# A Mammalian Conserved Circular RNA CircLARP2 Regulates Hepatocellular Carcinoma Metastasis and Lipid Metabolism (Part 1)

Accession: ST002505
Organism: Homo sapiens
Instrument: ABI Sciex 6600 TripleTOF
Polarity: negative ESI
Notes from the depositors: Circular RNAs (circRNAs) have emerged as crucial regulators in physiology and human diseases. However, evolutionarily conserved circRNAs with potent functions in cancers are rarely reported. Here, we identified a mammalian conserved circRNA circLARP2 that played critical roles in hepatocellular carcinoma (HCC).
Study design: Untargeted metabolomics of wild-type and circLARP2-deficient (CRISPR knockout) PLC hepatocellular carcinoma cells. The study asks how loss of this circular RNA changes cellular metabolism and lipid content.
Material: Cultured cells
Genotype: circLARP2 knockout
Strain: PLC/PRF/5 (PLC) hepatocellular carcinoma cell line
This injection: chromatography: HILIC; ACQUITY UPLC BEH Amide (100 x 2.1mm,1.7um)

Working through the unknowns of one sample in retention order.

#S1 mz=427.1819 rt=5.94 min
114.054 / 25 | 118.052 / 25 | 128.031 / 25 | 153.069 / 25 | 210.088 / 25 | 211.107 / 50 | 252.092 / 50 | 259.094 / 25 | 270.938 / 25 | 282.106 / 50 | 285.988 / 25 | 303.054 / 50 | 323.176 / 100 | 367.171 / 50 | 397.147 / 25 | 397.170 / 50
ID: Precursor loses CH2O to 397.170. Low-mass fragments fit 118.052 C4H8NO3-. No confident formula. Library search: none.

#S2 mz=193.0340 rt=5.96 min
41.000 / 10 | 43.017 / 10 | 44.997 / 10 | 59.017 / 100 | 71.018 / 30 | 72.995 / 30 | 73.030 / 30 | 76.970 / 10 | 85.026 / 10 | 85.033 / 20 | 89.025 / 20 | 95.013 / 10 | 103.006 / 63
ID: The ion is C6H9O7-. This scan alone may not settle the call. Some main peaks are unassigned, so the spectrum may be mixed.

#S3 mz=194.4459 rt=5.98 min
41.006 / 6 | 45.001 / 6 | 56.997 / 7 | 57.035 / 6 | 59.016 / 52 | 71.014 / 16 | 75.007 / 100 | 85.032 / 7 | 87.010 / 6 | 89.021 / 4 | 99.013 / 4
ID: No confident formula. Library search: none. The spectrum may be mixed.

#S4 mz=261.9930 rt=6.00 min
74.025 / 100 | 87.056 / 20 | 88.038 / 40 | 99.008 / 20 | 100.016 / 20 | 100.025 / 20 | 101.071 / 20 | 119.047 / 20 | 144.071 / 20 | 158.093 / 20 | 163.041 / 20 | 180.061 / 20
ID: No confident formula. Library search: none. The spectrum may be mixed.

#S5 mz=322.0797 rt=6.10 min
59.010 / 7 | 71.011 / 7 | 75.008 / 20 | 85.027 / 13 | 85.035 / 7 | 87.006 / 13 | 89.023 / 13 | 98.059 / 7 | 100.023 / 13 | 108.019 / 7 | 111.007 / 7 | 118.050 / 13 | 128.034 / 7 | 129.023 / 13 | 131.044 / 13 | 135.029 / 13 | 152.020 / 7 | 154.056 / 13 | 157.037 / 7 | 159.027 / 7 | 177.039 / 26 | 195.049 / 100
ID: Low-mass fragments fit 118.050 C4H8NO3-, 108.019 C4H2N3O-, 89.023 C3H5O3-, 75.008 C2H3O3-. No confident formula. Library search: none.

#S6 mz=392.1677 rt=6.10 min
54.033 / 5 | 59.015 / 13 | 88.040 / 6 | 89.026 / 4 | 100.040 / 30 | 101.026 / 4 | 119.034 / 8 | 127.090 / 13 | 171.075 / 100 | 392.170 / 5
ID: Ion C15H26N3O9-, likely [M-H]- of C15H27N3O9; structure open. Some main peaks are unassigned, so the spectrum may be mixed.

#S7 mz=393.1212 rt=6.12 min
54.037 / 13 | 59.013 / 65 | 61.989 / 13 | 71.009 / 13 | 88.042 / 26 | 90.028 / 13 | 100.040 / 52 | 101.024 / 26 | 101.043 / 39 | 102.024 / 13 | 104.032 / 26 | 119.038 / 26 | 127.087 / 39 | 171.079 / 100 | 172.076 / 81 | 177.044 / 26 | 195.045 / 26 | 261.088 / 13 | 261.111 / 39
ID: Low-mass fragments fit 101.024 C4H5O3-, 100.040 C4H6NO2-. No confident formula. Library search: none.

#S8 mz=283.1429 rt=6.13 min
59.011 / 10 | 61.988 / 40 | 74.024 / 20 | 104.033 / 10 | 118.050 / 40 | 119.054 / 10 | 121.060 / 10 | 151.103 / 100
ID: Low-mass fragments fit 118.050 C4H8NO3-, 74.024 C2H4NO2-. Possible markers: 74.024 (glycinate). No confident formula. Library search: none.

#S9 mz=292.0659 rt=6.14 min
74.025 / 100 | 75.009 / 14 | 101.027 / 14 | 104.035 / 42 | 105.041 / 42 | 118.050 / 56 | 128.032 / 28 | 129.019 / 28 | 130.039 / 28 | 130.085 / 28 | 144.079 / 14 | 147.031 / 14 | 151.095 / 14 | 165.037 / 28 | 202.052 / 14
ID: Low-mass fragments fit 118.050 C4H8NO3-, 104.035 C3H6NO3-, 75.009 C2H3O3-, 74.025 C2H4NO2-. Possible markers: 74.025 (glycinate). No confident formula. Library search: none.

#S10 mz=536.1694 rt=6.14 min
107.011 / 33 <C4H2F3-> | 194.048 / 100 <C6H9FNO5-> | 231.061 / 33 | 245.074 / 100 | 529.150 / 33
ID: Ion formula probably C18H29F3N3O12-. Another ion of the same compound would help confirm this.

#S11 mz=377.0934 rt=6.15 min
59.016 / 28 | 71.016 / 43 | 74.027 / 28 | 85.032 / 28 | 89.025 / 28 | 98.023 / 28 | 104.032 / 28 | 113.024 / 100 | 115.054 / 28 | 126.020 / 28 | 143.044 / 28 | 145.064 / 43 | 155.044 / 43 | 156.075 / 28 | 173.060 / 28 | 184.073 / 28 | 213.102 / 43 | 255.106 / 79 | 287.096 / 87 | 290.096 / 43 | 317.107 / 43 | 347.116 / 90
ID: Low-mass fragments fit 126.020 C5H4NO3-, 113.024 C5H5O3-, 89.025 C3H5O3-. Possible markers: 113.024 (hexuronic acid or hexose fragment), 89.025 (lactate). No confident formula. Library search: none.

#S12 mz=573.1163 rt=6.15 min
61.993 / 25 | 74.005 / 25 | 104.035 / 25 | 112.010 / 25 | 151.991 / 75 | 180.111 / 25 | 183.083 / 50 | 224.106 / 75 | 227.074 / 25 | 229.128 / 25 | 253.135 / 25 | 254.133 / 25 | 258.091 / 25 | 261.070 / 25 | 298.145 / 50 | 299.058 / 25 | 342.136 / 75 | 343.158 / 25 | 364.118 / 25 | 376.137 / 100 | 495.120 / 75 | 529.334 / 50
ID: Ion formula probably C19H23N7O12P-. What was isolated is the M+1 isotope of that ion.

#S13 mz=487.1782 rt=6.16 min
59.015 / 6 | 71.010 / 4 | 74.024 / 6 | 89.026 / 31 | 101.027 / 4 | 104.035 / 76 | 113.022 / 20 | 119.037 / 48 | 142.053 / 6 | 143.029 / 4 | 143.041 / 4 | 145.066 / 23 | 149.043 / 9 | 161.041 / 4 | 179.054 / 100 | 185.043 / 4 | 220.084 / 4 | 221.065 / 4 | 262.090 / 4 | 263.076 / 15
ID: Low-mass fragments fit 104.035 C3H6NO3-, 74.024 C2H4NO2-, 59.015 C2H3O2-. No confident formula. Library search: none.

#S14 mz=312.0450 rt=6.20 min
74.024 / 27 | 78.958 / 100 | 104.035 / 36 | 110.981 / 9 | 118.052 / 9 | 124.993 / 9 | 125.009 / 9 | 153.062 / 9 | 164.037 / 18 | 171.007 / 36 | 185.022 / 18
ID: Low-mass fragments fit 118.052 C4H8NO3-, 104.035 C3H6NO3-, 74.024 C2H4NO2-. Possible markers: 74.024 (glycinate). No confident formula. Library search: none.

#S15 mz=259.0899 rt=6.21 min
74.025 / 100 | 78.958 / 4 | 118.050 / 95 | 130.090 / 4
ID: Low-mass fragments fit 118.050 C4H8NO3-, 74.025 C2H4NO2-. Possible markers: 74.025 (glycinate). No confident formula. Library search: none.
